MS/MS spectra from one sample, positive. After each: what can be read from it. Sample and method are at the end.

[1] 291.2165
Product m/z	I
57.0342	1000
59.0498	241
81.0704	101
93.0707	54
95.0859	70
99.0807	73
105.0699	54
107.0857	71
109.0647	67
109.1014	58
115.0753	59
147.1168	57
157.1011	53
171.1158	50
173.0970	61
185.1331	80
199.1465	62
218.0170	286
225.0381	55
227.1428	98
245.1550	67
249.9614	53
Peaks explained: 59.0498 C3H7O+, 57.0342 C3H5O+. Likely formula C15H30O5 ([M+H]+, ion C15H31O5+). Estimated probability 0.88. Retention time: 391 s.
Candidates for C15H30O5 [M+H]+, with the chance of each: C=CCOCC(C)OCC(C)OCC(C)OCC(C)O, p=0.32; something else, p=0.68

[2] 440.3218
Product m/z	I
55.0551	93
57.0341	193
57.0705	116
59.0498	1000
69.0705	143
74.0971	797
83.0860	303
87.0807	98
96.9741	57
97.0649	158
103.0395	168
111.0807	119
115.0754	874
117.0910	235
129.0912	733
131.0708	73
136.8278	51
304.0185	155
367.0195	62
Fragment formulas: 129.0912 C7H13O2+, 115.0754 C6H11O2+, 59.0498 C3H7O+. Best ion formula, uncertain: C21H46NO8+. Estimated probability 0.73. Retention time: 392 s.

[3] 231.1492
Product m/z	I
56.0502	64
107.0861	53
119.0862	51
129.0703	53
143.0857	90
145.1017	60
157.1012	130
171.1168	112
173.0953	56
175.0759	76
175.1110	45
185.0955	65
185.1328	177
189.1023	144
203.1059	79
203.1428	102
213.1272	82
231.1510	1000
Assigned ions: 189.1023 C11H13N2O+, 171.1168 C13H15+, 157.1012 C12H13+. Ion formula C14H19N2O+; adduct and structure open. Estimated probability 0.94. Retention time: 392 s.

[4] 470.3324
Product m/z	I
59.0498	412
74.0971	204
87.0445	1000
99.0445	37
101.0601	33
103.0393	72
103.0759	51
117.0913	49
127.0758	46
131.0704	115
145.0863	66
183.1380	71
Best ion formula, uncertain: C22H48NO9+. Estimated probability 0.83. Retention time: 394 s.

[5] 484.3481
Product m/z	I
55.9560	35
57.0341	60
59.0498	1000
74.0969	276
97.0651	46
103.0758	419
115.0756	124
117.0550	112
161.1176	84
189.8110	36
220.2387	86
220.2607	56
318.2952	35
Best ion formula, uncertain: C23H50NO9+. Estimated probability 0.57. Retention time: 395 s.

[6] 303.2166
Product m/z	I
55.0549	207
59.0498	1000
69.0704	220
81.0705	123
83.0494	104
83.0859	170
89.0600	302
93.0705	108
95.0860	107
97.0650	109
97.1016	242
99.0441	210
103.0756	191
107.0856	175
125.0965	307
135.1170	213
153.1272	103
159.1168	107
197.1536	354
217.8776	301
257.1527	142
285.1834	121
Fragments: 197.1536 C12H21O2+, 125.0965 C8H13O+, 97.1016 C7H13+, 89.0600 C4H9O2+, 69.0704 C5H9+, 59.0498 C3H7O+. Best ion formula, uncertain: C16H31O5+. Estimated probability 0.84. Retention time: 397 s.
Candidates for C16H30O5 [M+H]+, with the chance of each: C=CCCCCCCCC(=O)OCCOCCOCCO (in silico), p=0.10; something else, p=0.90

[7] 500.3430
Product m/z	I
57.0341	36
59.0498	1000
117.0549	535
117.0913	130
Peaks explained: 117.0913 C6H13O2+, 117.0549 C5H9O3+, 59.0498 C3H7O+. Likely formula C23H46O10 ([M+NH4]+, ion C23H50NO10+). Estimated probability 0.85. Retention time: 399 s.
Candidates for C23H46O10 [M+NH4]+, with the chance of each: CC(O)COC(C)COC(C)COC(C)COC(C)COC(C)COC(C)COCC(=O)O (in silico), p=0.14; CC(CO)OCC(C)OCC(C)OCC(C)OCC(C)OCC(C)OCC(C)OCC(=O)O (in silico), p=0.04; something else, p=0.82

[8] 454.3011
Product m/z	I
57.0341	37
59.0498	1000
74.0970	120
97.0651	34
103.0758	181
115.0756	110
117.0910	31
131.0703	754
Fragment formulas: 131.0703 C6H11O3+, 115.0756 C6H11O2+, 103.0758 C5H11O2+, 59.0498 C3H7O+. Best ion formula, uncertain: C21H44NO9+. Estimated probability 0.64. Retention time: 399 s.

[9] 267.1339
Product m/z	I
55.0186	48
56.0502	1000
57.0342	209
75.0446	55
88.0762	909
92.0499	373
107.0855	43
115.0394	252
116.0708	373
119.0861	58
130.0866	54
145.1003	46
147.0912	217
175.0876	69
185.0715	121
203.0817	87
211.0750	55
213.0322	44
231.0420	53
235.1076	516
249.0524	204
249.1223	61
Main product ions: 88.0762 C4H10NO+, 56.0502 C3H6N+. Likely formula C13H18N2O4 ([M+H]+, ion C13H19N2O4+). Estimated probability 0.86. Retention time: 399 s.

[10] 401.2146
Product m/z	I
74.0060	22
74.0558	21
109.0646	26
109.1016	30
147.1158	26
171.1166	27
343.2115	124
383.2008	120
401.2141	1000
Best ion formula, uncertain: C18H34NaO8+. Another ion of the same compound would help confirm this. Estimated probability 0.77. Retention time: 399 s.

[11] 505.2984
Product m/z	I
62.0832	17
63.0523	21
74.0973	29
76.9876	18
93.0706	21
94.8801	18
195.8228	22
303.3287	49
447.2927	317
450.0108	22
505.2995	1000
Likely formula C23H46O10 ([M+Na]+, ion C23H46NaO10+). This scan alone may not settle the call. Estimated probability 0.73. Retention time: 399 s.
Candidates for C23H46O10 [M+Na]+, with the chance of each: CCCCCCCOCCOCCOCCOCCOCCOCCOCCOCC(=O)O, p=0.25; CCCCCCOCCOCCOCCOCCOCCOCCOCCOCCC(=O)O, p=0.23; something else, p=0.52

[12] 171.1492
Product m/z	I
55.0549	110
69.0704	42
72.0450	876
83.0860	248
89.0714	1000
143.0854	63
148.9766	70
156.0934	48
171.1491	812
Fragments: 89.0714 C3H9N2O+, 83.0860 C6H11+, 72.0450 C3H6NO+, 55.0549 C4H7+. Likely formula C9H18N2O ([M+H]+, ion C9H19N2O+). Estimated probability 0.90. Retention time: 402 s.
Candidates for C9H18N2O [M+H]+, with the chance of each: 3-Cyclohexyl-1,1-dimethylurea, CN(C)C(=O)NC1CCCCC1, p=0.24; something else, p=0.76

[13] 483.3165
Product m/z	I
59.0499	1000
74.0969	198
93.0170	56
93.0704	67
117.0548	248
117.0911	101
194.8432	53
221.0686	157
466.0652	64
Best ion formula, uncertain: C23H47O10+. Another ion of the same compound would help confirm this. Estimated probability 0.83. Retention time: 402 s.

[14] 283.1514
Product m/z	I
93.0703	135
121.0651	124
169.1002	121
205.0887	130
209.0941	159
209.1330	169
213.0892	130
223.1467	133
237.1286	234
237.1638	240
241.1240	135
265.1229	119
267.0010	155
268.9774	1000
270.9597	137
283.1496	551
Fragments with one fitting formula: 93.0703 C7H9+. Retention time: 403 s.

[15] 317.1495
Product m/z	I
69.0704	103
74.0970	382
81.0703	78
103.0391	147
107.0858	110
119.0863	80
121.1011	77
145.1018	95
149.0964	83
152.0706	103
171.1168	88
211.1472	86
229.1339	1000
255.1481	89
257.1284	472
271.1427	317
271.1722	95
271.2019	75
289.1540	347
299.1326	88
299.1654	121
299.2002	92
Best ion formula, uncertain: C17H21N2O4+. Estimated probability 0.63. Retention time: 405 s.

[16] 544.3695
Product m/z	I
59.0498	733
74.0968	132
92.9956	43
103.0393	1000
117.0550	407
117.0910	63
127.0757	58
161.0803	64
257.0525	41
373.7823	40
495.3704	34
Fragments: 161.0803 C7H13O4+, 127.0757 C7H11O2+, 117.0910 C6H13O2+, 117.0550 C5H9O3+, 103.0393 C4H7O3+, 59.0498 C3H7O+. Best ion formula, uncertain: C25H54NO11+. Estimated probability 0.66. Retention time: 405 s.

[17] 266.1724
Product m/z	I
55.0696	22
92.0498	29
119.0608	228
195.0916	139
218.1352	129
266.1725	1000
Ion formula C13H25NNaO3+; adduct and structure open. Another ion of the same compound would help confirm this. Retention time: 406 s.

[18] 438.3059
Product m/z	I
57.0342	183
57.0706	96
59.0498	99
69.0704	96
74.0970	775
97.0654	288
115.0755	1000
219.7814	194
Fragments with one fitting formula: 115.0755 C6H11O2+, 97.0654 C6H9O+, 69.0704 C5H9+. Retention time: 406 s.

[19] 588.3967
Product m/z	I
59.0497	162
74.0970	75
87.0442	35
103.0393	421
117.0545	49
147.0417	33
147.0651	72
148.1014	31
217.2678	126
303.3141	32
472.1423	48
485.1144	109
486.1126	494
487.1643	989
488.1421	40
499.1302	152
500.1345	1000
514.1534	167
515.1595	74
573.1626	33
Best ion formula, uncertain: C27H58NO12+. This scan alone may not settle the call. Retention time: 409 s.

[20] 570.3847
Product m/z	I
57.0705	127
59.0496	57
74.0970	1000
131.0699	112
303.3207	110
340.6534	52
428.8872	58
Best ion formula, uncertain: C27H56NO11+. Another ion of the same compound would help confirm this. Estimated probability 0.73. Retention time: 409 s.

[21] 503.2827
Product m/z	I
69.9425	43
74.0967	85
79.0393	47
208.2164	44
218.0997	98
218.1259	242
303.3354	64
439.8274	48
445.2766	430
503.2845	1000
Fragments with one fitting formula: 79.0393 C2H7O3+, 74.0967 C4H12N+. Retention time: 409 s.

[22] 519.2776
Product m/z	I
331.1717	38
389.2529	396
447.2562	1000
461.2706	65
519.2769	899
Fragments: 447.2562 C20H40NaO9+, 389.2529 C20H37O7+. Best ion formula, uncertain: C23H44NaO11+. Estimated probability 0.79. Retention time: 410 s.

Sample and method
Source given for the study: environmental samples
Mass spectrometer: Q Exactive HF
Preparation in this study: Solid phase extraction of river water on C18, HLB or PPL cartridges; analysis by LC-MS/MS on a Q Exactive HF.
Sample: extract: PPL solid phase extraction; material: river water dissolved organic matter
Study: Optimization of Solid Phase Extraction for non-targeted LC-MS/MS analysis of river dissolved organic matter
